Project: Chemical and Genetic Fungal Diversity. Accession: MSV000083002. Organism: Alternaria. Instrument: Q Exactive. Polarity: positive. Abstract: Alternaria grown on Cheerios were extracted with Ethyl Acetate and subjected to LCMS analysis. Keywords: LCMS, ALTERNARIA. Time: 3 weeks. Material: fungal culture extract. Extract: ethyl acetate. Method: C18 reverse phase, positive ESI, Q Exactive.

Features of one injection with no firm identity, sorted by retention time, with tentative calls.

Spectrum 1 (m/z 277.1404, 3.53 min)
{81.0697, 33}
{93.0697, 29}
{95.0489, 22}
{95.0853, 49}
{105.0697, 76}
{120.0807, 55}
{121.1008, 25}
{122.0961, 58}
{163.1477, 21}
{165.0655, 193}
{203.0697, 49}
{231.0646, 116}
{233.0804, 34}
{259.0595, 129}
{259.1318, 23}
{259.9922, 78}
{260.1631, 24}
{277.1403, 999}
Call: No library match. Formula: undetermined. Fragments with one fitting formula: 163.1477 C12H19+, 122.0961 C8H12N+, 120.0807 C8H10N+, 105.0697 C8H9+, 95.0853 C7H11+, 95.0489 C6H7O+, 93.0697 C7H9+, 81.0697 C6H9+.

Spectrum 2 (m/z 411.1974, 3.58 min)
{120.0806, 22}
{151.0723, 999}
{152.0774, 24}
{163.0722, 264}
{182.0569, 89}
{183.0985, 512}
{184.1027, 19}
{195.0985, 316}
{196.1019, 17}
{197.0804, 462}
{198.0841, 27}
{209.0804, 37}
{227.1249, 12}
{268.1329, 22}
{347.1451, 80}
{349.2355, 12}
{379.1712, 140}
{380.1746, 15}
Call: Ion C19H32NaO8+, likely [M+Na]+ of C19H32O8; structure open. A better scan would help confirm this. Estimated probability 0.83.
Peak formulas, by exact mass: 379.1712 C18H28NaO7+ (CH4O lost) | 197.0804 C10H13O4+ | 195.0985 C9H16NaO3+ | 183.0985 C8H16NaO3+ | 163.0722 C8H12NaO2+ | 151.0723 C7H12NaO2+

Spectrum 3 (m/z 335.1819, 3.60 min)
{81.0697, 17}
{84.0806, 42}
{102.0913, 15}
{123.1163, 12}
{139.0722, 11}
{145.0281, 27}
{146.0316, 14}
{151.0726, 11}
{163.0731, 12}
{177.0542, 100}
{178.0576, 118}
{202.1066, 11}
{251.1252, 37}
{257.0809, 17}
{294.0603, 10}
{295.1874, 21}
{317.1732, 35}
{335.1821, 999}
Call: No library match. Formula: undetermined. Fragments with one fitting formula: 123.1163 C9H15+, 102.0913 C5H12NO+, 84.0806 C5H10N+, 81.0697 C6H9+.

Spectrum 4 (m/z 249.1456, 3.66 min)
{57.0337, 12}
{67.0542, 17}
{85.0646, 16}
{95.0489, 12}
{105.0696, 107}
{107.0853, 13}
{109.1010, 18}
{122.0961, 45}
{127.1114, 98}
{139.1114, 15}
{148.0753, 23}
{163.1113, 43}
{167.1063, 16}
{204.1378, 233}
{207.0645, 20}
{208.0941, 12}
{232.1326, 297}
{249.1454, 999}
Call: The ion is C13H22NaO3+. Another ion of the same compound would help confirm this.

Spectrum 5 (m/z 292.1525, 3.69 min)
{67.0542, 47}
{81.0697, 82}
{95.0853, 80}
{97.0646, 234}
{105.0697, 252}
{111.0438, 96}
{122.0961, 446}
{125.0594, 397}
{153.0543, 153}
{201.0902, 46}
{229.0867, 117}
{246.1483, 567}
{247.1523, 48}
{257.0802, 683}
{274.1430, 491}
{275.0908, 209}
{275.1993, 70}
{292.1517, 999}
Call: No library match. Formula: undetermined. Neutral losses: H2O to 274.1430, CH2O2 to 246.1483. Fragments with one fitting formula: 153.0543 C8H9O3+, 125.0594 C7H9O2+, 122.0961 C8H12N+, 111.0438 C6H7O2+, 105.0697 C8H9+, 97.0646 C6H9O+, 95.0853 C7H11+, 81.0697 C6H9+, 67.0542 C5H7+.

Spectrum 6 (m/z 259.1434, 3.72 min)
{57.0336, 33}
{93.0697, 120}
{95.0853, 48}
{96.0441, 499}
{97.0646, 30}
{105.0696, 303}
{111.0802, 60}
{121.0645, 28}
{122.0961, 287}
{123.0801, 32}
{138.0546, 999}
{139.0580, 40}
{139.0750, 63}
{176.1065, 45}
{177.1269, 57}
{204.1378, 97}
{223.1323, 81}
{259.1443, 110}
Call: Ion C15H19N2O2+, likely [M+H]+ of C15H18N2O2; structure open. Estimated probability 0.88.
Peak formulas, by exact mass: 259.1443 C15H19N2O2+ (precursor) | 204.1378 C13H18NO+ (C2HNO lost) | 177.1269 C12H17O+ (C3H2N2O lost) | 176.1065 C11H14NO+ (C4H5NO lost) | 139.0750 C8H11O2+ | 138.0546 C7H8NO2+ | 122.0961 C8H12N+ | 111.0802 C7H11O+ | 105.0696 C8H9+ | 96.0441 C5H6NO+ | 95.0853 C7H11+ | 93.0697 C7H9+

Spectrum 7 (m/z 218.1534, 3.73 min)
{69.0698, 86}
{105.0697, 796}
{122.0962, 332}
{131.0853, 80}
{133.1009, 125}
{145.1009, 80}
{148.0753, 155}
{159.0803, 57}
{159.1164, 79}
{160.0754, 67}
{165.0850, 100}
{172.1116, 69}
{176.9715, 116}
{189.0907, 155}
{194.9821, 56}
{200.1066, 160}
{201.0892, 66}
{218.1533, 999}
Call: Ion C14H20NO+, likely [M+H]+ of C14H19NO; structure open. Estimated probability 0.83.
Peak formulas, by exact mass: 218.1533 C14H20NO+ (precursor) | 172.1116 C12H14N+ (C2H6O lost) | 160.0754 C10H10NO+ (C4H10 lost) | 159.1164 C12H15+ (C2H5NO lost) | 159.0803 C11H11O+ (C3H9N lost) | 148.0753 C9H10NO+ (C5H10 lost) | 145.1009 C11H13+ (C3H7NO lost) | 133.1009 C10H13+ (C4H7NO lost) | 131.0853 C10H11+ (C4H9NO lost) | 122.0962 C8H12N+ (C6H8O lost) | 105.0697 C8H9+ | 69.0698 C5H9+

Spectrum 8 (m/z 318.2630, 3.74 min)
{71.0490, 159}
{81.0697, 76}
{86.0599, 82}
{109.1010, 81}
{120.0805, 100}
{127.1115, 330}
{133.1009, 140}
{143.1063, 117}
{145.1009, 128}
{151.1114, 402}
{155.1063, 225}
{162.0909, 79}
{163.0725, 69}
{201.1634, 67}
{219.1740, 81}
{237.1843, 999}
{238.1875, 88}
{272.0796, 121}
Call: Ion C17H36NO4+, likely [M+NH4]+ of C17H32O4; structure open. Estimated probability 0.81.
Peak formulas, by exact mass: 237.1843 C15H25O2+ (C2H11NO2 lost) | 219.1740 C15H23O+ (C2H13NO3 lost) | 201.1634 C15H21+ | 155.1063 C9H15O2+ | 151.1114 C10H15O+ | 145.1009 C11H13+ | 143.1063 C8H15O2+ | 133.1009 C10H13+ | 127.1115 C8H15O+ | 109.1010 C8H13+ | 81.0697 C6H9+ | 71.0490 C4H7O+

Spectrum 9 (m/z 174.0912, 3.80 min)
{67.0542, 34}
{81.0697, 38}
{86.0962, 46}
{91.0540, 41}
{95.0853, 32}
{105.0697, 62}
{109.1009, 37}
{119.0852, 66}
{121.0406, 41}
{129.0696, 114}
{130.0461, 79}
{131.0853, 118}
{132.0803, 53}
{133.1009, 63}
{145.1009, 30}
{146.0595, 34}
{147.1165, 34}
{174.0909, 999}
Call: Ion C11H12NO+, likely [M+H]+ of C11H11NO; structure open. Estimated probability 0.77.
Peak formulas, by exact mass: 174.0909 C11H12NO+ (precursor) | 146.0595 C9H8NO+ (C2H4 lost) | 132.0803 C9H10N+ (C2H2O lost) | 131.0853 C10H11+ (HNCO lost) | 129.0696 C10H9+ (CH3NO lost) | 119.0852 C9H11+ (C2HNO lost) | 105.0697 C8H9+ (C3H3NO lost) | 91.0540 C7H7+ (C4H5NO lost) | 81.0697 C6H9+ (C5H3NO lost) | 67.0542 C5H7+

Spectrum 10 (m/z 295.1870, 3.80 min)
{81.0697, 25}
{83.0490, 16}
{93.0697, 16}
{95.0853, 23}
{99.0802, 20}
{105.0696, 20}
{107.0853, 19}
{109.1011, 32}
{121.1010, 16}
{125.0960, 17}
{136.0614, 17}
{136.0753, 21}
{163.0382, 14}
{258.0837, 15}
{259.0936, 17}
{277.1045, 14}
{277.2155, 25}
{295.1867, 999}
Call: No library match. Formula: undetermined. Fragments with one fitting formula: 136.0614 C5H6N5+, 125.0960 C8H13O+, 109.1011 C8H13+, 99.0802 C6H11O+, 95.0853 C7H11+, 93.0697 C7H9+, 83.0490 C5H7O+, 81.0697 C6H9+.

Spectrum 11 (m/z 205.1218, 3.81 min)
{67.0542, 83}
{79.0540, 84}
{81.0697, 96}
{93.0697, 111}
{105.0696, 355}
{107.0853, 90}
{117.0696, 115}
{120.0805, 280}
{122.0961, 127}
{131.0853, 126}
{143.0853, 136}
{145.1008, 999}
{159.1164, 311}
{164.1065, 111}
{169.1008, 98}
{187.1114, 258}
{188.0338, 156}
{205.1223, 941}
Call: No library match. Candidate ion formulas, none certain: C13H17O2+ (score 0.93, explains 76%). Assuming C13H17O2+: fragments: 187.1114 C13H15O+, 169.1008 C13H13+, 159.1164 C12H15+, 145.1008 C11H13+, 143.0853 C11H11+, 131.0853 C10H11+, 117.0696 C9H9+, 107.0853 C8H11+, 105.0696 C8H9+, 93.0697 C7H9+, 81.0697 C6H9+, 79.0540 C6H7+, 67.0542 C5H7+. Neutral losses: H2O to 187.1114, CH2O2 to 159.1164, C2H4O2 to 145.1008.

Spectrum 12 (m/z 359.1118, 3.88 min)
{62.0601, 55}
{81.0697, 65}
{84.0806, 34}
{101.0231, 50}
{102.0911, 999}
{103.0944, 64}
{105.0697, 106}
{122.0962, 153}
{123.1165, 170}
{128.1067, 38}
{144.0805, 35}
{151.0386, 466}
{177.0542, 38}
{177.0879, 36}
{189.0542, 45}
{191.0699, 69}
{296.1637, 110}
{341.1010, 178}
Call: Tentative composition C19H19O7+.

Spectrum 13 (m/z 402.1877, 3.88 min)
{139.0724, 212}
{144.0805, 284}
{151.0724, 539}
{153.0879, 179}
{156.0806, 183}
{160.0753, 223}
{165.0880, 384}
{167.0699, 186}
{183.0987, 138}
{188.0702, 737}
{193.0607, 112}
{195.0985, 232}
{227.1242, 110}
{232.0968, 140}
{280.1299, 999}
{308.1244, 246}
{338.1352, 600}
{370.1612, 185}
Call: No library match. Formula: undetermined. Neutral losses: CH4O to 370.1612. Fragments with one fitting formula: 156.0806 C11H10N+, 144.0805 C10H10N+.

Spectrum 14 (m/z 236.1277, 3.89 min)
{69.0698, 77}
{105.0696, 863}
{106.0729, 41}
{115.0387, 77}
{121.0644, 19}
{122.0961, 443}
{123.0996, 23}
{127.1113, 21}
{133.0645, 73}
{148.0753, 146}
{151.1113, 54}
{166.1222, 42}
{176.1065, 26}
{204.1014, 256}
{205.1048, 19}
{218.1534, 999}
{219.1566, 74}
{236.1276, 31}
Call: Tentative composition C13H18NO3+. Estimated probability 0.59.
Peak formulas, by exact mass: 236.1276 C13H18NO3+ (precursor) | 204.1014 C12H14NO2+ (CH4O lost) | 166.1222 C10H16NO+ (C3H2O2 lost) | 151.1113 C10H15O+ (C3H3NO2 lost) | 148.0753 C9H10NO+ (C4H8O2 lost) | 133.0645 C9H9O+ | 122.0961 C8H12N+ | 115.0387 C5H7O3+ | 105.0696 C8H9+ | 69.0698 C5H9+
Structure candidates for C13H17NO3 [M+H]+, most likely first: methyl 4-oxo-4-(2-phenylethylamino)butanoate, COC(=O)CCC(=O)NCCc1ccccc1 (in silico) 0.08 | 5-oxo-5-(2-phenylethylamino)pentanoic acid, O=C(O)CCCC(=O)NCCc1ccccc1 0.07 | not listed 0.85

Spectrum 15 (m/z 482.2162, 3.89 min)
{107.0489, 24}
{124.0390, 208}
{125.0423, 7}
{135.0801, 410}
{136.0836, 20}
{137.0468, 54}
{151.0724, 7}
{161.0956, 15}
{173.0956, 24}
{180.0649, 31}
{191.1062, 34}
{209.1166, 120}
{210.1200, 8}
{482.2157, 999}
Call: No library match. Formula: undetermined. Fragments with one fitting formula: 135.0801 C9H11O+, 124.0390 C6H6NO2+, 107.0489 C7H7O+.
